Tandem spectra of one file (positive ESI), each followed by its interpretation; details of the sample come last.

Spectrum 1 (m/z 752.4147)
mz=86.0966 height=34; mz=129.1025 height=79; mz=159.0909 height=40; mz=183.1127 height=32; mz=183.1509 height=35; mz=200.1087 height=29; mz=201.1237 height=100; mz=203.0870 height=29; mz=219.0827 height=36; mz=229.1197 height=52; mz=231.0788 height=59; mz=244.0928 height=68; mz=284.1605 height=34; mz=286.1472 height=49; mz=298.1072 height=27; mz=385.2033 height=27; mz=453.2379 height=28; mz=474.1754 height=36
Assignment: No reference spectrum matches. Formula: undetermined. Small ions: 159.0909 C10H11N2+, 129.1025 C6H13N2O+, 86.0966 C5H12N+. Retention 5.7 min.

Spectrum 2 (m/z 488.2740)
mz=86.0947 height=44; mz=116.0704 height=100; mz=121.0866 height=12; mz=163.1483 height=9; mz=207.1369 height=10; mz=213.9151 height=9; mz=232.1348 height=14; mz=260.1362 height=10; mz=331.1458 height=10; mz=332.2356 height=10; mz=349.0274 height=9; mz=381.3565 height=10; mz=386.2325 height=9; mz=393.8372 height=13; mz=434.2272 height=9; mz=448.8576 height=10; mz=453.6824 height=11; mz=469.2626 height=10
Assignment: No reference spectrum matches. Formula: undetermined. Small ions: 163.1483 C12H19+, 121.0866 C5H13O3+, 116.0704 C5H10NO2+. Retention 5.5 min.

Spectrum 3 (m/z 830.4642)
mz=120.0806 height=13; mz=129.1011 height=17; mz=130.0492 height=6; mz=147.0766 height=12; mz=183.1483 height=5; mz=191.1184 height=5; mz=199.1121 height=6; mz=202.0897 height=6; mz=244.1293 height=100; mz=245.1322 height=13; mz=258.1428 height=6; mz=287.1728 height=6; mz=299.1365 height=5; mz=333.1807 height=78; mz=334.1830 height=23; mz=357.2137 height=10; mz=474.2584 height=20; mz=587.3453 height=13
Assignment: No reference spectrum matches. Formula: undetermined. Small ions: 130.0492 C5H8NO3+, 120.0806 C8H10N+. Retention 5.4 min.

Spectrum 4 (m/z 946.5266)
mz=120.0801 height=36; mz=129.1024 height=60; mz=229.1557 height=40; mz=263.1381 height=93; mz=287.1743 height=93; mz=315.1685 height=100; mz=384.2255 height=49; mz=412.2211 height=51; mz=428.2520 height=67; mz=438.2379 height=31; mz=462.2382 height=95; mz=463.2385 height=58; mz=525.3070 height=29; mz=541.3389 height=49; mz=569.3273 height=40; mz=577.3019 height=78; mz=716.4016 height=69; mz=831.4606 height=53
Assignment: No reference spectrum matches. Formula: undetermined. Small ions: 129.1024 C6H13N2O+, 120.0801 C8H10N+. Retention 5.8 min.

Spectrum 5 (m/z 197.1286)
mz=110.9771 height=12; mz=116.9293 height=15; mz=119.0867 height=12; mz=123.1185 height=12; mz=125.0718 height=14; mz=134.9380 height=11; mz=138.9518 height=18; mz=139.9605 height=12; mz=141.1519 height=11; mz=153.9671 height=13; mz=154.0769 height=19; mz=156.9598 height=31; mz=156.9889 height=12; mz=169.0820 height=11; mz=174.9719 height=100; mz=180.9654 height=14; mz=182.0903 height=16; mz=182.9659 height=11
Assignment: Ion formula probably C10H17N2O2+. Some main peaks are unassigned, so the spectrum may be mixed. Retention 5.5 min.

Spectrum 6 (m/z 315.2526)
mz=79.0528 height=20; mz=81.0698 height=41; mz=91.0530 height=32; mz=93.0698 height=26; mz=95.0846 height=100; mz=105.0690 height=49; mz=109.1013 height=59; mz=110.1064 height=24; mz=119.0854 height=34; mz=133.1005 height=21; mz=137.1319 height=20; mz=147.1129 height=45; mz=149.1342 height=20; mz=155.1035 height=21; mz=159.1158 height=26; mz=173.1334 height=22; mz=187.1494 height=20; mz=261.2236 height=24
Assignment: Likely formula C18H34O4 ([M+H]+, ion C18H35O4+). Retention 5.6 min.
Fragment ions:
159.1158 C12H15+
137.1319 C10H17+
133.1005 C10H13+
119.0854 C9H11+
109.1013 C8H13+
105.0690 C8H9+
95.0846 C7H11+
93.0698 C7H9+
91.0530 C7H7+
81.0698 C6H9+

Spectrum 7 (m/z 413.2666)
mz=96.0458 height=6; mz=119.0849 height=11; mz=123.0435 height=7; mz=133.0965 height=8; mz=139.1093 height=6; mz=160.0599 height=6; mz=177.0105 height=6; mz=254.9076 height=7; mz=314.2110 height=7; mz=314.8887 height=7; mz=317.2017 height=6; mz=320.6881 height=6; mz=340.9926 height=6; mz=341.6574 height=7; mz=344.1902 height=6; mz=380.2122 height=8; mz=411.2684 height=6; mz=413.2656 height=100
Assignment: Ion formula probably C24H38NaO4+. A better scan would help confirm this. Retention 5.7 min.

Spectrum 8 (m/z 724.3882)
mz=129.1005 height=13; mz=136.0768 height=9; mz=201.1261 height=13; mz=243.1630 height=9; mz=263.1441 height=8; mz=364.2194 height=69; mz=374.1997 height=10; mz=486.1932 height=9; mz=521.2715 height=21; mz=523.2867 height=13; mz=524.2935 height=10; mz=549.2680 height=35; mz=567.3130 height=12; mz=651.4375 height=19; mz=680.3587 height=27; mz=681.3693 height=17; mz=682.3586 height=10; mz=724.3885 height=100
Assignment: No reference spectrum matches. Formula: undetermined. Retention 5.7 min.

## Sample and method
Species: Mus musculus
Acquired on: maXis
Time: day of treatment: d3
Method: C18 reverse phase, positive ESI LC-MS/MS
Treatment: HMO in drinking water
Treatment stage: Treatment
Material: feces
Repository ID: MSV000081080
